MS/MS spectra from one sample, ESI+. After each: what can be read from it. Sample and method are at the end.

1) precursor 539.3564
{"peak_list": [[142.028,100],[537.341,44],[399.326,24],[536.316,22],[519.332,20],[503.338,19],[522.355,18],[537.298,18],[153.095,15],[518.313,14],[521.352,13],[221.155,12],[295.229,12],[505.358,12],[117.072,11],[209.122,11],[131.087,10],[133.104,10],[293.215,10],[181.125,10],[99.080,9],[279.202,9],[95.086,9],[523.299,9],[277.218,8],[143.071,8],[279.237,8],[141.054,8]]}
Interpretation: Tentative composition C30H51O8+. Another ion of the same compound would help confirm this. Eluted at 6.2 min.

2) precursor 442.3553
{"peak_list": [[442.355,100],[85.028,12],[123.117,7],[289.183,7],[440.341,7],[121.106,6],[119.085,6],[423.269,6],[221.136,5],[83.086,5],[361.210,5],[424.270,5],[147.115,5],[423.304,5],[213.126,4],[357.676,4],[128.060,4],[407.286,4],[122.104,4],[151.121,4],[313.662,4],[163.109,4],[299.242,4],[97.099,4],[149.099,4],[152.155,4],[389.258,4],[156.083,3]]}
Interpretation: Tentative composition C25H48NO5+. This scan alone may not settle the call. Eluted at 6.2 min.

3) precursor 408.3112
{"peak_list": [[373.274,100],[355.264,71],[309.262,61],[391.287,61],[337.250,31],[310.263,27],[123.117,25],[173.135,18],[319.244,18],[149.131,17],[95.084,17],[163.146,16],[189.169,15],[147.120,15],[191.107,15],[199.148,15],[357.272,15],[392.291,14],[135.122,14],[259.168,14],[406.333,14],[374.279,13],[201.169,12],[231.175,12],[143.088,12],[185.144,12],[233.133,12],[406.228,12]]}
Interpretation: Tentatively 12-Ketolithocholic acid, CC(CCC(=O)O)C1CCC2C3CCC4CC(O)CCC4(C)C3CC(=O)C12C or a related isomer (C24H38O4, [M+NH4]+). Likely class: Steroids and steroid derivatives. Confidence 0.56. Eluted at 6.3 min.
Peak formulas, by exact mass: m/z 391.287 C24H39O4+ (loss of NH3) | m/z 373.274 C24H37O3+ (loss of H2O + NH3) | m/z 355.264 C24H35O2+ (loss of 2 H2O + NH3) | m/z 337.250 C24H33O+ (loss of H9NO3) | m/z 319.244 C24H31+ (loss of H11NO4) | m/z 231.175 C16H23O+ | m/z 199.148 C15H19+ | m/z 191.107 C12H15O2+ | m/z 163.146 C12H19+ | m/z 149.131 C11H17+ | m/z 123.117 C9H15+ | m/z 95.084 C7H11+
Chance of each structure for C24H38O4 [M+NH4]+: 3a,7k-chenodeoxy-cholic-acid, CC(CCC(=O)O)C1CCC2C3C(=O)CC4CC(O)CCC4(C)C3CCC12C: 0.10 | 7beta-Hydroxy-12-oxo-5beta-cholan-24-oic Acid, CC(CCC(=O)O)C1CCC2C3C(O)CC4CCCCC4(C)C3CC(=O)C12C: 0.08 | 12-Ketolithocholic acid, CC(CCC(=O)O)C1CCC2C3CCC4CC(O)CCC4(C)C3CC(=O)C12C: 0.06 | something else: 0.76

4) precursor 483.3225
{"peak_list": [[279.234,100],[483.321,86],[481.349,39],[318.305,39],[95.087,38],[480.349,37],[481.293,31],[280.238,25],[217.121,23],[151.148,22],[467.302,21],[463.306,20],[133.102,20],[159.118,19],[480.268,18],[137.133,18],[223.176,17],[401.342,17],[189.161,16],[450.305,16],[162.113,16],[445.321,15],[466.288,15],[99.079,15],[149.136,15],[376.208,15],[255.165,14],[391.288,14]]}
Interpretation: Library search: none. No formula scored well. Low-mass fragments fit 137.133 C10H17+, 133.102 C10H13+, 95.087 C7H11+. Eluted at 6.3 min.

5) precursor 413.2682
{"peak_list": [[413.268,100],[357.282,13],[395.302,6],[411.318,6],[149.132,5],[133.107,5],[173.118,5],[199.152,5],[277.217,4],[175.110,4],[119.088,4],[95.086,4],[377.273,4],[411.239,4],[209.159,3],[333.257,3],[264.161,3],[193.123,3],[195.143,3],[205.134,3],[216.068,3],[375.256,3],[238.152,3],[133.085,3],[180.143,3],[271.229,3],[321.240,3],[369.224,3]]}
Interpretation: Tentative composition C24H38NaO4+. This scan alone may not settle the call. Eluted at 6.3 min.

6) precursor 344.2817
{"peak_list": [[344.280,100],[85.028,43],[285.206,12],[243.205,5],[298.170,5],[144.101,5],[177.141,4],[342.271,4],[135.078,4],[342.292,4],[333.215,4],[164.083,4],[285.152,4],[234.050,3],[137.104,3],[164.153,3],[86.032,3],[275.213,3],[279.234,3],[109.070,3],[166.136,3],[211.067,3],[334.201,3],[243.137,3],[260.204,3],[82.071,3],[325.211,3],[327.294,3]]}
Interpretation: Tentative composition C19H38NO4+. Likely class: Fatty Acyls. Confidence 0.86. Eluted at 6.3 min.
Peak formulas, by exact mass: m/z 344.280 C19H38NO4+ precursor | m/z 285.206 C16H29O4+ (loss of C3H9N) | m/z 279.234 C18H31O2+ (loss of CH7NO2) | m/z 144.101 C7H14NO2+ | m/z 85.028 C4H5O2+

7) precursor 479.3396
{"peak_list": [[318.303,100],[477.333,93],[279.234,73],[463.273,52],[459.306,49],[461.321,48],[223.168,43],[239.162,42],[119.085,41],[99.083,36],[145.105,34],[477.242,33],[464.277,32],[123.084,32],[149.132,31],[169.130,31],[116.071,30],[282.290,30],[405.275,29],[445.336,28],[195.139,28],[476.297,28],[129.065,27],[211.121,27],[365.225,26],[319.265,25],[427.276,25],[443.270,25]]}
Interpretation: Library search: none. No formula scored well. Low-mass fragments fit 116.071 C5H10NO2+. Eluted at 6.3 min.

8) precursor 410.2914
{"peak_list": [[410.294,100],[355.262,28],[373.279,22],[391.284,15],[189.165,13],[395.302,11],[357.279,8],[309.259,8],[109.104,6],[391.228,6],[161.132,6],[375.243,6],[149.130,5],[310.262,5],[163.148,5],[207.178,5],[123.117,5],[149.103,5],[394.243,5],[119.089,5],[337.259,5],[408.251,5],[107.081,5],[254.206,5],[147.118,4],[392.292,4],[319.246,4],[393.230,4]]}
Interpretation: Tentative composition C23H40NO5+. This scan alone may not settle the call. Eluted at 6.2 min.

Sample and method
Organism or sample type: Mus musculus
Mass spectrometer: maXis
Preparation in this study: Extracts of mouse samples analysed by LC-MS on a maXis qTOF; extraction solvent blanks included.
Sample metadata: genotype: Cd8a knockout; model: MUP-uPA
Study: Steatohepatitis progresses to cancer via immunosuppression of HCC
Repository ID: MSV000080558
